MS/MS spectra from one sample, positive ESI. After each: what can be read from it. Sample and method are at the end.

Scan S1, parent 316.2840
(106.086,999) C4H12NO2+, (316.285,822) C18H38NO3+ (precursor), (88.076,390) C4H10NO+, (255.233,197), (298.276,148), (296.293,52), (314.239,51), (271.199,49), (171.078,37), (273.218,32), (137.127,30)
What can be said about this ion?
C18H38NO3+; most likely C18H37NO3 as [M+H]+. No structure assigned. A better scan would help confirm this. Elutes at 5.8 min.
Ranked candidates for C18H37NO3 [M+H]+: 0.13 N,N-bis(2-hydroxyethyl)tetradecanamide, CCCCCCCCCCCCCC(=O)N(CCO)CCO; 0.87 other

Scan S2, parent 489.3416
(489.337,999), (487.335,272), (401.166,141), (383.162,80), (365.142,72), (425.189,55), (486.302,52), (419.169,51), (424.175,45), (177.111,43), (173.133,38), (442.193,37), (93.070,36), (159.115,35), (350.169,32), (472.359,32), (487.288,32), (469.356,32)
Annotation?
Ion formula probably C24H50NaO8+. This ion alone may not settle the call. Elutes at 5.8 min.

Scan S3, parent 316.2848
(316.285,999) C18H38NO3+ (precursor), (106.086,969) C4H12NO2+, (88.075,319) C4H10NO+, (255.232,268) C16H31O2+ (loss of C2H7NO), (298.273,66) C18H36NO2+ (loss of H2O), (107.089,52), (256.236,50)
What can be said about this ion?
Likely N,N-bis(2-hydroxyethyl)tetradecanamide, CCCCCCCCCCCCCC(=O)N(CCO)CCO or a close isomer (C18H37NO3, [M+H]+). Elutes at 5.8 min.
Ranked candidates for C18H37NO3 [M+H]+: 0.73 N,N-bis(2-hydroxyethyl)tetradecanamide, CCCCCCCCCCCCCC(=O)N(CCO)CCO; 0.27 other

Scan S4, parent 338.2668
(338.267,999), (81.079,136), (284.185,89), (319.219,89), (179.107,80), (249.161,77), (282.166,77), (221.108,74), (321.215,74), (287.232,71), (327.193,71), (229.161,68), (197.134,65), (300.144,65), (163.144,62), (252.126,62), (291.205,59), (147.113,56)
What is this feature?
Ion formula C18H37NNaO3+; adduct and structure open. This ion alone may not settle the call. Elutes at 5.8 min.

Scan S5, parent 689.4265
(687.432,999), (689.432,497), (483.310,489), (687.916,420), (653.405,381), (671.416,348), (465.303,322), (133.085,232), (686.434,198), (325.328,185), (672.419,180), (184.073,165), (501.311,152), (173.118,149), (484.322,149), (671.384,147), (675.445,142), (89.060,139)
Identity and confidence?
Ion formula probably C39H61O10+. A better scan would help confirm this. Elutes at 5.8 min.

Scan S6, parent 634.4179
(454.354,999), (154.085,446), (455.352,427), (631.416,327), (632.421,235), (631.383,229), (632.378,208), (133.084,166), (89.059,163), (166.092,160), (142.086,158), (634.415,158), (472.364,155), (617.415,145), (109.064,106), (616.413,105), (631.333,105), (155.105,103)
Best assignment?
Mass differences fit C6H10O5 to 472.364, C6H12O6 to 454.354. Small ions: 142.086 C7H12NO2+, 89.059 C4H9O2+. Often a marker: 89.059 (polyethylene glycol unit); isomers are possible. Elutes at 5.9 min.

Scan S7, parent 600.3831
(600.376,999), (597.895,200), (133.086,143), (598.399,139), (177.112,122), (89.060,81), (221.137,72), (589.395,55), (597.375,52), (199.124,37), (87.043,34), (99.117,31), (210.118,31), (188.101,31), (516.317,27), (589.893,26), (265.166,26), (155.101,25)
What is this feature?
Small ions: 133.086 C6H13O3+, 99.117 C7H15+, 89.060 C4H9O2+, 87.043 C4H7O2+. Often a marker: 133.086 (polyethylene glycol unit), 89.060 (polyethylene glycol unit); isomers are possible. Elutes at 6.0 min.

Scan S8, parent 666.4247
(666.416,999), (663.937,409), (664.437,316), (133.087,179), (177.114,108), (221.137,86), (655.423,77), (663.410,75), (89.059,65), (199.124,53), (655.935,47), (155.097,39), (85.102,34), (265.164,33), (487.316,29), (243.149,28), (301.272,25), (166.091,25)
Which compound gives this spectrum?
Small ions: 85.102 C6H13+. Elutes at 6.0 min.

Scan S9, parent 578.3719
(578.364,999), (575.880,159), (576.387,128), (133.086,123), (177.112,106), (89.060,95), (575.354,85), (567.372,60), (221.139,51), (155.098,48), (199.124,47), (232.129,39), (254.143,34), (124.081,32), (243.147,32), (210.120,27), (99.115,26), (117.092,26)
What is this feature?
Small ions: 133.086 C6H13O3+, 89.060 C4H9O2+. Often a marker: 133.086 (polyethylene glycol unit), 89.060 (polyethylene glycol unit); isomers are possible. Elutes at 6.0 min.

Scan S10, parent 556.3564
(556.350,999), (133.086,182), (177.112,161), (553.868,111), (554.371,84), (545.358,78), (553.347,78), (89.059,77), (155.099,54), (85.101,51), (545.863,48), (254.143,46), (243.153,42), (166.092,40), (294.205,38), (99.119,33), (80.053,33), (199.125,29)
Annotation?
Small ions: 133.086 C6H13O3+, 85.101 C6H13+. Often a marker: 133.086 (polyethylene glycol unit); isomers are possible. Elutes at 6.0 min.

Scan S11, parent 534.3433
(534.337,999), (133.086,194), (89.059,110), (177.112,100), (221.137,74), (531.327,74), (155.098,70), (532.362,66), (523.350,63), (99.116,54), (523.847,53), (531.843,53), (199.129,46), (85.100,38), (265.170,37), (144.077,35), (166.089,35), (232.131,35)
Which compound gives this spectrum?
Small ions: 133.086 C6H13O3+, 99.116 C7H15+, 89.059 C4H9O2+. Often a marker: 133.086 (polyethylene glycol unit), 89.059 (polyethylene glycol unit); isomers are possible. Elutes at 6.0 min.

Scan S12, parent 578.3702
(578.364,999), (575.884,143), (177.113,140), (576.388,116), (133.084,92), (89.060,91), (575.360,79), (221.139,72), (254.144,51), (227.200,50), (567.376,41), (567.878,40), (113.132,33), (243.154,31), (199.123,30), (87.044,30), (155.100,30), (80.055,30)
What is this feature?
Small ions: 113.132 C8H17+, 89.060 C4H9O2+, 87.044 C4H7O2+. Often a marker: 89.060 (polyethylene glycol unit); isomers are possible. Elutes at 6.0 min.

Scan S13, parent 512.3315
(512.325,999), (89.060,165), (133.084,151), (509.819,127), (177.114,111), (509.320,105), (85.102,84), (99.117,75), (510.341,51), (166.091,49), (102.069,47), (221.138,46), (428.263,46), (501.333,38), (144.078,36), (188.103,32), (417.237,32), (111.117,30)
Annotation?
Small ions: 111.117 C8H15+, 99.117 C7H15+, 89.060 C4H9O2+, 85.102 C6H13+. Often a marker: 89.060 (polyethylene glycol unit); isomers are possible. Elutes at 6.0 min.

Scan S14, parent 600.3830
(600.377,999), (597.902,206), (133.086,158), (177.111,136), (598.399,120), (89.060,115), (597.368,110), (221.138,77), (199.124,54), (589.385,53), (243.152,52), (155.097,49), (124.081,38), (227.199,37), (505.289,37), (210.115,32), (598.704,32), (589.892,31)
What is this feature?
Small ions: 133.086 C6H13O3+, 89.060 C4H9O2+. Often a marker: 133.086 (polyethylene glycol unit), 89.060 (polyethylene glycol unit); isomers are possible. Elutes at 6.0 min.

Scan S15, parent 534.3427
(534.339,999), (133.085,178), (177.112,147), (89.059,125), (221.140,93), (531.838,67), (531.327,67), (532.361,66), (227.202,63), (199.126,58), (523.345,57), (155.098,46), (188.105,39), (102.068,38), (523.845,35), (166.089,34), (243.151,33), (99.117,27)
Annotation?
Small ions: 99.117 C7H15+, 89.059 C4H9O2+. Often a marker: 89.059 (polyethylene glycol unit); isomers are possible. Elutes at 6.0 min.

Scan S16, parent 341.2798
(131.081,999) C5H11N2O2+, (341.280,537) C19H37N2O3+ (precursor), (114.054,509) C5H8NO2+, (115.057,50), (113.070,47) C5H9N2O+, (81.070,33)
Identity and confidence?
C19H37N2O3+; most likely C19H36N2O3 as [M+H]+. No structure assigned. A better scan would help confirm this. Elutes at 6.0 min.

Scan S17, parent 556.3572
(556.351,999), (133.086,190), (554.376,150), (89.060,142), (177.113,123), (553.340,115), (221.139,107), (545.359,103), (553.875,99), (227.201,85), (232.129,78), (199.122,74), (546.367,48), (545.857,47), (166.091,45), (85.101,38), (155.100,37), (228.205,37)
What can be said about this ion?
Small ions: 133.086 C6H13O3+, 89.060 C4H9O2+, 85.101 C6H13+. Often a marker: 133.086 (polyethylene glycol unit), 89.060 (polyethylene glycol unit); isomers are possible. Elutes at 6.0 min.

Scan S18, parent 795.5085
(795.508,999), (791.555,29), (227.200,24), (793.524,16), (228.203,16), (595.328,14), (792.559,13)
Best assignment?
Ion formula C38H76NaO15+; adduct and structure open. This ion alone may not settle the call. Elutes at 6.1 min.

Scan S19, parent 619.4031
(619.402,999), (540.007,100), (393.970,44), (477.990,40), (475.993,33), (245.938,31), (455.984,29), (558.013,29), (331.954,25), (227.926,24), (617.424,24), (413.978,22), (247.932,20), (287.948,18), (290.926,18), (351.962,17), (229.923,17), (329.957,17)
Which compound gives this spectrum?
Ion formula probably C30H60NaO11+. A better scan would help confirm this. Elutes at 6.1 min.

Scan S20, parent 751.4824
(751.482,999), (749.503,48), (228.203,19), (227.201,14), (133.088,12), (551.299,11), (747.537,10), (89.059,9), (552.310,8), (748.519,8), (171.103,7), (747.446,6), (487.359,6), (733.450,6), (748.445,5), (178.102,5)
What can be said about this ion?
Ion formula probably C36H72NaO14+. A better scan would help confirm this. Elutes at 6.1 min.

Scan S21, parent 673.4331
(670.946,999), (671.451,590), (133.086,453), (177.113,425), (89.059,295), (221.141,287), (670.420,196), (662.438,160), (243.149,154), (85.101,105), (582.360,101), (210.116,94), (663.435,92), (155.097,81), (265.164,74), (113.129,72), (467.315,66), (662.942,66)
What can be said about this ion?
Small ions: 133.086 C6H13O3+, 89.059 C4H9O2+, 85.101 C6H13+. Often a marker: 133.086 (polyethylene glycol unit), 89.059 (polyethylene glycol unit); isomers are possible. Elutes at 6.2 min.

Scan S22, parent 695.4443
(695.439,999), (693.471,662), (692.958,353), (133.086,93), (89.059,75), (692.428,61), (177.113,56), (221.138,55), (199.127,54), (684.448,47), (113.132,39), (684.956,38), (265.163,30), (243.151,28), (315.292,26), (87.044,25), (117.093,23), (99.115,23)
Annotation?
Small ions: 133.086 C6H13O3+, 113.132 C8H17+, 89.059 C4H9O2+. Elutes at 6.2 min.

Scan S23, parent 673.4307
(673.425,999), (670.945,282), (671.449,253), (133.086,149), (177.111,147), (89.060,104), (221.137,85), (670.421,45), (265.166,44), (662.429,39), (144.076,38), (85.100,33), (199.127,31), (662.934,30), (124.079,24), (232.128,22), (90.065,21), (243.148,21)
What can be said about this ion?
Small ions: 133.086 C6H13O3+, 89.060 C4H9O2+. Often a marker: 133.086 (polyethylene glycol unit), 89.060 (polyethylene glycol unit); isomers are possible. Elutes at 6.2 min.

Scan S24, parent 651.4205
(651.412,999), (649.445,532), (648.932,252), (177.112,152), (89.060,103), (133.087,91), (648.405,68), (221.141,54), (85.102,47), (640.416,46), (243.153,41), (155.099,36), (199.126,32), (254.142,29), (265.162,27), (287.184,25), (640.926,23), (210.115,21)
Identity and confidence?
Small ions: 89.060 C4H9O2+, 85.102 C6H13+. Often a marker: 89.060 (polyethylene glycol unit); isomers are possible. Elutes at 6.2 min.

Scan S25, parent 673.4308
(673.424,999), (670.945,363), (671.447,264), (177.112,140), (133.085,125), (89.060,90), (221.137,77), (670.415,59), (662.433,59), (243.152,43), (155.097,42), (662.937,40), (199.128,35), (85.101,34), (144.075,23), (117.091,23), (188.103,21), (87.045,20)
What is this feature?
Small ions: 117.091 C6H13O2+, 89.060 C4H9O2+, 85.101 C6H13+. Often a marker: 89.060 (polyethylene glycol unit); isomers are possible. Elutes at 6.2 min.
